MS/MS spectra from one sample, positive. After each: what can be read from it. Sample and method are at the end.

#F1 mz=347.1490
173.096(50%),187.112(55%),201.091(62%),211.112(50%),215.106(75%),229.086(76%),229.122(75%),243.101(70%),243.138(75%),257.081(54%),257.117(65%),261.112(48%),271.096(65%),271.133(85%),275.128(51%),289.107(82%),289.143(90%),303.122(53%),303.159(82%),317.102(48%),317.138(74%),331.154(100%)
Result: The ion is C19H23O6+. Estimated probability 0.99. Retention 390 s.
Peaks: m/z 317.138 C18H21O5+ (CH2O lost) | m/z 317.102 C17H17O6+ (C2H6 lost) | m/z 303.159 C18H23O4+ (CO2 lost) | m/z 303.122 C17H19O5+ (C2H4O lost) | m/z 289.143 C17H21O4+ (C2H2O2 lost) | m/z 289.107 C16H17O5+ (C3H6O lost) | m/z 275.128 C16H19O4+ (C3H4O2 lost) | m/z 271.133 C17H19O3+ (C2H4O3 lost) | m/z 271.096 C16H15O4+ (C3H8O2 lost) | m/z 261.112 C15H17O4+ (C4H6O2 lost) | m/z 257.117 C16H17O3+ (C3H6O3 lost) | m/z 257.081 C15H13O4+ (C4H10O2 lost) | m/z 243.138 C16H19O2+ | m/z 243.101 C15H15O3+ | m/z 229.122 C15H17O2+ | m/z 229.086 C14H13O3+ | m/z 215.106 C14H15O2+ | m/z 211.112 C15H15O+ | m/z 201.091 C13H13O2+ | m/z 187.112 C13H15O+ | m/z 173.096 C12H13O+

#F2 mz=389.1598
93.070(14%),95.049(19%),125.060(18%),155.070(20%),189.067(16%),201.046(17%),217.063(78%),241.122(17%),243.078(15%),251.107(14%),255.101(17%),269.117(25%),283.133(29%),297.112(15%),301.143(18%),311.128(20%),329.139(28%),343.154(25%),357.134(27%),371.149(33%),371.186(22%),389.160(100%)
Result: The ion is C21H25O7+. Estimated probability 0.97. Retention 392 s.
Peaks: m/z 389.160 C21H25O7+ (precursor) | m/z 371.149 C21H23O6+ (H2O lost) | m/z 357.134 C20H21O6+ (CH4O lost) | m/z 343.154 C20H23O5+ (CH2O2 lost) | m/z 329.139 C19H21O5+ (C2H4O2 lost) | m/z 311.128 C19H19O4+ (C2H6O3 lost) | m/z 301.143 C18H21O4+ (C3H4O3 lost) | m/z 297.112 C18H17O4+ (C3H8O3 lost) | m/z 283.133 C18H19O3+ | m/z 269.117 C17H17O3+ | m/z 255.101 C16H15O3+ | m/z 251.107 C17H15O2+ | m/z 241.122 C16H17O2+ | m/z 155.070 C8H11O3+ | m/z 125.060 C7H9O2+ | m/z 95.049 C6H7O+ | m/z 93.070 C7H9+

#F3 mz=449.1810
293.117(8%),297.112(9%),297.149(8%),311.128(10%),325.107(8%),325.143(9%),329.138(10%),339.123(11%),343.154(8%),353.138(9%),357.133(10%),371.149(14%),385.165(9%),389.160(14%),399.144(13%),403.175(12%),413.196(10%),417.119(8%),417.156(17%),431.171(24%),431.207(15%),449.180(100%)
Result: Ion C23H29O9+, likely [M+H]+ of C23H28O9; structure open. Estimated probability 0.74. Retention 391 s.
Peaks: m/z 449.180 C23H29O9+ (precursor) | m/z 403.175 C22H27O7+ (CH2O2 lost) | m/z 399.144 C22H23O7+ (CH6O2 lost) | m/z 385.165 C22H25O6+ (CH2O2 + H2O lost) | m/z 371.149 C21H23O6+ (C2H6O3 lost) | m/z 357.133 C20H21O6+ (C3H8O3 lost) | m/z 353.138 C21H21O5+ (C2H8O4 lost) | m/z 343.154 C20H23O5+ | m/z 339.123 C20H19O5+ | m/z 329.138 C19H21O5+ | m/z 325.143 C20H21O4+ | m/z 311.128 C19H19O4+ | m/z 297.149 C19H21O3+ | m/z 297.112 C18H17O4+

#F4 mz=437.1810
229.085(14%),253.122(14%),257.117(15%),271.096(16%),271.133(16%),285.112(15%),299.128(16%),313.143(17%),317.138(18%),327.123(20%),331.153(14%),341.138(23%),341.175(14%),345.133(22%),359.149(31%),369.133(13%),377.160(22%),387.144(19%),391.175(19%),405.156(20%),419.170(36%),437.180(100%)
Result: Ion C22H29O9+, likely [M+H]+ of C22H28O9; structure open. Estimated probability 0.86. Retention 390 s.
Peaks: m/z 437.180 C22H29O9+ (precursor) | m/z 419.170 C22H27O8+ (H2O lost) | m/z 391.175 C21H27O7+ (CH2O2 lost) | m/z 369.133 C21H21O6+ (CH8O3 lost) | m/z 359.149 C20H23O6+ (C2H6O3 lost) | m/z 345.133 C19H21O6+ (C3H8O3 lost) | m/z 341.175 C21H25O4+ (CH4O5 lost) | m/z 341.138 C20H21O5+ (C2H8O4 lost) | m/z 331.153 C19H23O5+ | m/z 327.123 C19H19O5+ | m/z 317.138 C18H21O5+ | m/z 313.143 C19H21O4+ | m/z 299.128 C18H19O4+ | m/z 285.112 C17H17O4+ | m/z 271.133 C17H19O3+ | m/z 271.096 C16H15O4+ | m/z 257.117 C16H17O3+ | m/z 253.122 C17H17O2+ | m/z 229.085 C14H13O3+

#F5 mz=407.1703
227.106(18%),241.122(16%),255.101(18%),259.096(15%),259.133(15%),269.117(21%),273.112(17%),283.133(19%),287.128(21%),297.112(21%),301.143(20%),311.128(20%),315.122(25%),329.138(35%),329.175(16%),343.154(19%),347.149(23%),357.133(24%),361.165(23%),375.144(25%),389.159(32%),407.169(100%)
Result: [M+H]+ of C21H26O8; a weak lead is Ailantinol A, COC(=O)C(C)C1CC(=O)OC2CC3C(C)=CC(=O)C(O)C3(C)C3C(=O)OCC213 or something close to it. Estimated probability 0.50. Retention 397 s.
Peaks: m/z 407.169 C21H27O8+ (precursor) | m/z 389.159 C21H25O7+ (H2O lost) | m/z 361.165 C20H25O6+ (CH2O2 lost) | m/z 357.133 C20H21O6+ (CH6O2 lost) | m/z 347.149 C19H23O6+ (C2H4O2 lost) | m/z 343.154 C20H23O5+ (CH2O2 + H2O lost) | m/z 329.175 C20H25O4+ (CH2O4 lost) | m/z 329.138 C19H21O5+ (C2H6O3 lost) | m/z 315.122 C18H19O5+ (C3H8O3 lost) | m/z 311.128 C19H19O4+ (C2H8O4 lost) | m/z 301.143 C18H21O4+ | m/z 297.112 C18H17O4+ | m/z 287.128 C17H19O4+ | m/z 283.133 C18H19O3+ | m/z 273.112 C16H17O4+ | m/z 269.117 C17H17O3+ | m/z 259.133 C16H19O3+ | m/z 259.096 C15H15O4+ | m/z 255.101 C16H15O3+ | m/z 241.122 C16H17O2+ | m/z 227.106 C15H15O2+

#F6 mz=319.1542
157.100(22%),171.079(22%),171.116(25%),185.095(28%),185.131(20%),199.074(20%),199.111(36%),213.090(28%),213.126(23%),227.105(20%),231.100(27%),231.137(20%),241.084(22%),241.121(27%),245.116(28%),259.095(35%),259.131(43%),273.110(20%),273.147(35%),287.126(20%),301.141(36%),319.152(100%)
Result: The ion is C18H23O5+. Estimated probability 0.99. Retention 389 s.
Peaks: m/z 319.152 C18H23O5+ (precursor) | m/z 241.121 C16H17O2+ (C2H6O3 lost) | m/z 231.100 C14H15O3+ (C4H8O2 lost) | m/z 213.090 C14H13O2+ | m/z 199.111 C14H15O+ | m/z 199.074 C13H11O2+ | m/z 185.131 C14H17+ | m/z 185.095 C13H13O+ | m/z 171.116 C13H15+ | m/z 171.079 C12H11O+ | m/z 157.100 C12H13+

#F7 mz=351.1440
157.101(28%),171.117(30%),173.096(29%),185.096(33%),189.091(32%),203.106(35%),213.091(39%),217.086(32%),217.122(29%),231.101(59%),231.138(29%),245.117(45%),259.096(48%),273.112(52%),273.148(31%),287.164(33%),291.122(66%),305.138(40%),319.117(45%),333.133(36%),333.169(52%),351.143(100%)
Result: Ion C18H23O7+, likely [M+H]+ of C18H22O7; structure open. Estimated probability 0.89. Retention 397 s.
Peaks: m/z 351.143 C18H23O7+ (precursor) | m/z 333.133 C18H21O6+ (H2O lost) | m/z 319.117 C17H19O6+ (CH4O lost) | m/z 305.138 C17H21O5+ (CH2O2 lost) | m/z 291.122 C16H19O5+ (C2H4O2 lost) | m/z 273.148 C17H21O3+ (CH2O4 lost) | m/z 273.112 C16H17O4+ (C2H6O3 lost) | m/z 259.096 C15H15O4+ (C3H8O3 lost) | m/z 245.117 C15H17O3+ | m/z 231.138 C15H19O2+ | m/z 231.101 C14H15O3+ | m/z 217.122 C14H17O2+ | m/z 217.086 C13H13O3+ | m/z 213.091 C14H13O2+ | m/z 203.106 C13H15O2+ | m/z 189.091 C12H13O2+ | m/z 185.096 C13H13O+ | m/z 173.096 C12H13O+ | m/z 171.117 C13H15+ | m/z 157.101 C12H13+

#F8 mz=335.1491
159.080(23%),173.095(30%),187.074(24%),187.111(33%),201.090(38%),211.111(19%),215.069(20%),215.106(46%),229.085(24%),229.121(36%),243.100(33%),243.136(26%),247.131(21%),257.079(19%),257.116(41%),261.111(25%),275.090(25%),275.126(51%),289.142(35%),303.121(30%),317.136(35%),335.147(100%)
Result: The ion is C18H23O6+. Estimated probability 1.00. Retention 395 s.
Peaks: m/z 335.147 C18H23O6+ (precursor) | m/z 303.121 C17H19O5+ (CH4O lost) | m/z 275.090 C15H15O5+ (C3H8O lost) | m/z 261.111 C15H17O4+ (C3H6O2 lost) | m/z 243.100 C15H15O3+ (C3H8O3 lost) | m/z 229.121 C15H17O2+ | m/z 229.085 C14H13O3+ | m/z 215.106 C14H15O2+ | m/z 215.069 C13H11O3+ | m/z 211.111 C15H15O+ | m/z 201.090 C13H13O2+ | m/z 187.111 C13H15O+ | m/z 187.074 C12H11O2+ | m/z 173.095 C12H13O+ | m/z 159.080 C11H11O+

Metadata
MS platform: Orbitrap Fusion Lumos
Preparation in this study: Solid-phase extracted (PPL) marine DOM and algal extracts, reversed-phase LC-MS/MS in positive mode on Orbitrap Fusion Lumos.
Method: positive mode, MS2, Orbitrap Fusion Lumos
Material: marine dissolved organic matter
Data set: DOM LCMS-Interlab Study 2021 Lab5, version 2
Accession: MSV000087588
